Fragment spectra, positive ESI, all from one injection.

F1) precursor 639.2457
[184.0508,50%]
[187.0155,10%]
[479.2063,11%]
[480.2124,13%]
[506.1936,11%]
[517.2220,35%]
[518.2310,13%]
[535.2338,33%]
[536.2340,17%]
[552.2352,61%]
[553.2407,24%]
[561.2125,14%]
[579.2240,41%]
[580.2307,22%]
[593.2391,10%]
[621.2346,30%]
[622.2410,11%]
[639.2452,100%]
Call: C35H35N4O8+; most likely C35H34N4O8 as [M+H]+. No structure assigned. (p = 0.76). RT 336 s.
Assigned peaks: 184.0508: C10H6N3O+ | 480.2124: C26H30N3O6+ | 561.2125: C33H29N4O5+ | 579.2240: C33H31N4O6+ | 580.2307: C33H32N4O6+• | 593.2391: C34H33N4O6+ | 621.2346: C35H33N4O7+ | 622.2410: C35H34N4O7+•

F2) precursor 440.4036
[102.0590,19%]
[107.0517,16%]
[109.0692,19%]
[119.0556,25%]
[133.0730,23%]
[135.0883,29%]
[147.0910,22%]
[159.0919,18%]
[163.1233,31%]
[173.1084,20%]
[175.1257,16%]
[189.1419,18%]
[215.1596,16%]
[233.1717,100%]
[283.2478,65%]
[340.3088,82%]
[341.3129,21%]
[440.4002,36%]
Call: Fragments with one fitting formula: 163.1233 C10H15N2+, 159.0919 C10H11N2+. Possible markers: 159.0919 (tryptophan immonium). RT 336 s.

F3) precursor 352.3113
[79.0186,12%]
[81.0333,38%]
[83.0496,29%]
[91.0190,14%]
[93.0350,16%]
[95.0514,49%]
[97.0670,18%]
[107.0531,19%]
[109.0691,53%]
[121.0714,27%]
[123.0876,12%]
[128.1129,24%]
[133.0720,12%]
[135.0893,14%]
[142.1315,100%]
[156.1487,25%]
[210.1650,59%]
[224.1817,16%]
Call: Fragments with one fitting formula: 83.0496 C5H7O+, 81.0333 C5H5O+. RT 345 s.

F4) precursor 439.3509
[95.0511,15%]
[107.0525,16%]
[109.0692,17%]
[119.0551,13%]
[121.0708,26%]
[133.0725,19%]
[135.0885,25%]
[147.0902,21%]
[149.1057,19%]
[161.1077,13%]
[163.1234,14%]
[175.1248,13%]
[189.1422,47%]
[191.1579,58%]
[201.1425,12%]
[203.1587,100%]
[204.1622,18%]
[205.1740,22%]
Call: Fragments with one fitting formula: 163.1234 C10H15N2+, 161.1077 C10H13N2+. RT 356 s.

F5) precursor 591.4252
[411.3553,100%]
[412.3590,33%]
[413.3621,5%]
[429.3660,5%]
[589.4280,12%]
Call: Tentative composition C35H59O7+. This scan alone may not settle the call. Some main peaks are unassigned, so the spectrum may be mixed. RT 360 s.

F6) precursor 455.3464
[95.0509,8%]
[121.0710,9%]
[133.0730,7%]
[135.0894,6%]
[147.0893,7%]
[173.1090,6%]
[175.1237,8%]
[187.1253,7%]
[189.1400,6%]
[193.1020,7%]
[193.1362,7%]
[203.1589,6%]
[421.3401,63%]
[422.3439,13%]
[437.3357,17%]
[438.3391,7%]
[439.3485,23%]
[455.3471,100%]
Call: Losses from the precursor: H2O to 437.3357. RT 362 s.

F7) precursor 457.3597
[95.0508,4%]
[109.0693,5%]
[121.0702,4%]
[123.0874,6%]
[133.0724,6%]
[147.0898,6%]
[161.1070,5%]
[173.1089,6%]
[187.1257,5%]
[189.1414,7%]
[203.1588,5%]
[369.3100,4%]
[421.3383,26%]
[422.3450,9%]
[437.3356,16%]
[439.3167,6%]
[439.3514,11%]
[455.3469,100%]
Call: Losses from the precursor: 2 H2O to 421.3383. Fragments with one fitting formula: 161.1070 C10H13N2+. RT 364 s.

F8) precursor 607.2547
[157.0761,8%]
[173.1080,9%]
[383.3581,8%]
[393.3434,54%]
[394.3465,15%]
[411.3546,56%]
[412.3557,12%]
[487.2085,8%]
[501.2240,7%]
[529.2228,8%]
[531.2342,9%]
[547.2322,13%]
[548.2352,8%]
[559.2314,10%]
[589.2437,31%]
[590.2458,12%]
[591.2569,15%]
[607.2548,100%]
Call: Losses from the precursor: H2O to 589.2437, C2H4O2 to 547.2322. Fragments with one fitting formula: 157.0761 C10H9N2+. RT 366 s.

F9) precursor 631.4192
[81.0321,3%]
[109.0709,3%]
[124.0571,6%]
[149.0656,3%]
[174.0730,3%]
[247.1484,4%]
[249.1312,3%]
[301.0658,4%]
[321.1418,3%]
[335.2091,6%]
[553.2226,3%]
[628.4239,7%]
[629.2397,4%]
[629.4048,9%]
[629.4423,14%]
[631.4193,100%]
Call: Tentative composition C35H60NaO8+. This scan alone may not settle the call. RT 372 s.

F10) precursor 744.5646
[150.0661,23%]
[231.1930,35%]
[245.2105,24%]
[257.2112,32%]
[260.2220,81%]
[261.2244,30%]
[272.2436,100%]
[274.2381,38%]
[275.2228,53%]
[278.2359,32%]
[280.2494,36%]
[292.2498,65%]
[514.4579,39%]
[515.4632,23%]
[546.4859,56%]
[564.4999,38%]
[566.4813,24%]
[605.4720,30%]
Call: Losses from the precursor: C6H12O6 to 564.4999. RT 383 s.

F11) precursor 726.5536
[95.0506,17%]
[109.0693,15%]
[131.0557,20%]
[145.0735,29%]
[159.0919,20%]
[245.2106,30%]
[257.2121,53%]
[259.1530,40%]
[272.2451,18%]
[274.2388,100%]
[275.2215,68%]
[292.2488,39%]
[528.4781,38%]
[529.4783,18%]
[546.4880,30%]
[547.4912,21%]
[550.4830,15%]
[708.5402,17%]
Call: Losses from the precursor: H2O to 708.5402, C6H12O6 to 546.4880. Fragments with one fitting formula: 159.0919 C10H11N2+. Possible markers: 159.0919 (tryptophan immonium). RT 387 s.

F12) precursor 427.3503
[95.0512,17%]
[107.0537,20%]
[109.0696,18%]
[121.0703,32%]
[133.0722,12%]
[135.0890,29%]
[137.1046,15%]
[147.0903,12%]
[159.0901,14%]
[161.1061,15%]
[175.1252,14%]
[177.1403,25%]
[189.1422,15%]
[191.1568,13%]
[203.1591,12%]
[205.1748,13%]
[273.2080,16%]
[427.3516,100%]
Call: Unassigned. RT 389 s.

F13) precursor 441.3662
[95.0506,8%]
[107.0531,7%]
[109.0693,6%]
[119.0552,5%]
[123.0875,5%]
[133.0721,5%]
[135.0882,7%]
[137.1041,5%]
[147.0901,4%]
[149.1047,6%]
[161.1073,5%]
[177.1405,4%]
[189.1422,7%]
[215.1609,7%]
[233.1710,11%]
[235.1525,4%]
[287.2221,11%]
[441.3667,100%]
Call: Fragments with one fitting formula: 161.1073 C10H13N2+. RT 392 s.

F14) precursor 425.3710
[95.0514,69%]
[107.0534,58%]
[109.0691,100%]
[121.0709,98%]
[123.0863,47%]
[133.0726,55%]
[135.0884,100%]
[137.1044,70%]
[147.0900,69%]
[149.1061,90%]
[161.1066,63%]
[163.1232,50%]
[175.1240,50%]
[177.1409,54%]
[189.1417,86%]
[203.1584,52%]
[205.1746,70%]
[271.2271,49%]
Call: Fragments with one fitting formula: 163.1232 C10H15N2+. RT 402 s.

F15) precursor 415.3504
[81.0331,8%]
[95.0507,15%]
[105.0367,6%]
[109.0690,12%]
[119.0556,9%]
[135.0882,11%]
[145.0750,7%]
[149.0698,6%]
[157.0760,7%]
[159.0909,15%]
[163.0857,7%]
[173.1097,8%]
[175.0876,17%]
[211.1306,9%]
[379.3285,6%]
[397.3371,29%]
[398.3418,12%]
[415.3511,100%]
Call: Losses from the precursor: 2 H2O to 379.3285. Fragments with one fitting formula: 157.0760 C10H9N2+, 81.0331 C5H5O+. RT 406 s.

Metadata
Source: Trachymyrmex septentrionalis and its fungal garden
Mass spectrometer: impact HD
This injection: latitude and longitude as deposited: 35.86 N, 78.76 W; extract: dichloromethane:methanol 2:1; material: fungus garden
Study: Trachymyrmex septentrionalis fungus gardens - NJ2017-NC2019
